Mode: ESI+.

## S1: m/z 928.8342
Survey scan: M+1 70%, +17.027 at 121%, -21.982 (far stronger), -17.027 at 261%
(81.0694, 66)[C6H9+] (83.0847, 32) (95.0850, 105)[C7H11+]
(97.1006, 51)[C7H13+] (109.1006, 74)[C8H13+] (121.1000, 33)
(123.1158, 54)[C9H15+] (135.1160, 53)[C10H15+] (149.1309, 47)[C11H17+]
(151.1468, 27) (163.1465, 38) (175.1467, 29)
(245.2240, 30) (263.2352, 100)[C18H31O+] (265.2505, 29)
(337.2721, 28) (369.3334, 33) (599.4993, 454)[C39H67O4+]
(601.5146, 338)[C39H69O4+] (629.5453, 320)[C41H73O4+] (631.5614, 999)[C41H75O4+]
(633.5750, 28)
Tentative composition C59H110NO6+. Retention 15.7 min. CE 27.

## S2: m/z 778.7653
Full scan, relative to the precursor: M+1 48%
(150.0583, 7) (184.0718, 9) (191.1232, 5)
(255.2299, 49)[C16H31O2+] (261.7264, 5) (283.2609, 267)[C18H35O2+]
(311.2922, 126)[C20H39O2+] (357.3028, 5) (406.7719, 6)
(406.8259, 6) (494.4898, 75)[C32H64NO2+] (522.5205, 168)[C34H68NO2+]
(540.5303, 13)[C34H70NO3+] (550.5530, 38)[C36H72NO2+] (778.7592, 999)[C50H100NO4+ (precursor)]
Tentative composition C50H100NO4+. Confidence 0.53. Retention 15.7 min. CE 27.

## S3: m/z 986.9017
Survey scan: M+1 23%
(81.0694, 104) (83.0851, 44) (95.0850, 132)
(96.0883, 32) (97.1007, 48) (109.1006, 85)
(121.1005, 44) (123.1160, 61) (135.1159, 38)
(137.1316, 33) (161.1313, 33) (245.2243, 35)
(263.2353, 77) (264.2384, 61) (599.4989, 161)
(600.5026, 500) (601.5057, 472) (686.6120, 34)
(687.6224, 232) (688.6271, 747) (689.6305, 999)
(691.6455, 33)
Ion formula C63H118NO6+; adduct and structure open. The selected precursor is its M+2 isotope peak. Retention 15.7 min. CE 27.

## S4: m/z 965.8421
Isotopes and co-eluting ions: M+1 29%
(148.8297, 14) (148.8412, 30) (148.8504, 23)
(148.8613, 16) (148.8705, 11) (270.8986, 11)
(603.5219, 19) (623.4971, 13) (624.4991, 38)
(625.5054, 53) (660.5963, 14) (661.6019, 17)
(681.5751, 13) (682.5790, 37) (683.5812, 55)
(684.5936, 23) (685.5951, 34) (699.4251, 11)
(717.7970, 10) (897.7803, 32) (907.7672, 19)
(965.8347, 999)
Ion formula C61H112NaO6+; adduct and structure open. The selected precursor is its M+2 isotope peak. Retention 15.7 min. CE 27.

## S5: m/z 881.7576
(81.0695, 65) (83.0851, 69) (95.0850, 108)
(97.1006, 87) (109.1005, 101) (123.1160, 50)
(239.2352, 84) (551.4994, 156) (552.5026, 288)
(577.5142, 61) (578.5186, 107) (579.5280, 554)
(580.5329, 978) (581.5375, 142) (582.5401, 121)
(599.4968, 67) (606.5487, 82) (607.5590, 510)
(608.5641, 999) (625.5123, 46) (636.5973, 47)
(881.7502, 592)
Ion formula C55H102NaO6+; adduct and structure open. This scan alone may not settle the call. Much of the strong signal is not assigned to this ion. The spectrum may be mixed. Retention 15.7 min. CE 27.

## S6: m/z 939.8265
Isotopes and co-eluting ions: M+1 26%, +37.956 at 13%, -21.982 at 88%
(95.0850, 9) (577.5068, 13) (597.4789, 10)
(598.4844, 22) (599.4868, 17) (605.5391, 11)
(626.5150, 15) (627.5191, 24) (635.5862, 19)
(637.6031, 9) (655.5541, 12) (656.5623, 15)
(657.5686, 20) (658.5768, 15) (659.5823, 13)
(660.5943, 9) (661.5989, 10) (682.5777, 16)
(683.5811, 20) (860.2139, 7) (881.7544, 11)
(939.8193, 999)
Tentative composition C59H110NaO6+. The selected precursor is its M+2 isotope peak. Retention 15.7 min. CE 27.

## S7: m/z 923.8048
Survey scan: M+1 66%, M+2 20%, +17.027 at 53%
(95.0848, 24)[C7H11+] (104.0815, 15) (231.0350, 16)
(242.0803, 17) (257.8142, 15) (276.3019, 15)
(333.8081, 16) (409.2722, 21) (603.5316, 32)[C39H71O4+]
(619.5635, 25)[C40H75O4+] (621.5733, 37)[C38H78NaO4+] (625.5125, 59)[C39H70NaO4+]
(639.5262, 28)[C40H72NaO4+] (641.5428, 81)[C40H74NaO4+] (643.5577, 28)[C40H76NaO4+]
(775.5592, 16) (855.7358, 60)[C53H100NaO6+ loss of C5H8] (866.8629, 16)
(923.7967, 999)[C58H108NaO6+ (precursor)]
Tentative composition C58H108NaO6+. Retention 15.7 min. CE 27.

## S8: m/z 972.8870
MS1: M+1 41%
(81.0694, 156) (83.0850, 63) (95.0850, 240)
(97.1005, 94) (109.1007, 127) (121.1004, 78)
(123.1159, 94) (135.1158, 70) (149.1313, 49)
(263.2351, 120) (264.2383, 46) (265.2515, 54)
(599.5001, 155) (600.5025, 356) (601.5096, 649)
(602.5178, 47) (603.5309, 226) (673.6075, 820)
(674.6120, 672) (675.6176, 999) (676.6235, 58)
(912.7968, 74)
Ion formula C62H116NO6+; adduct and structure open. The selected precursor is its M+2 isotope peak. Retention 15.7 min. CE 27.

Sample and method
Source: Helicoverpa armigera
Instrument: Thermo Fusion Tribrid Orbitrap
Medium: artificial diet
Material: whole larvae
Treatment: artificial diet (control)
Method: positive mode
Time: early response (0.5-6 h)
Sample metadata: sample source: Early
Project: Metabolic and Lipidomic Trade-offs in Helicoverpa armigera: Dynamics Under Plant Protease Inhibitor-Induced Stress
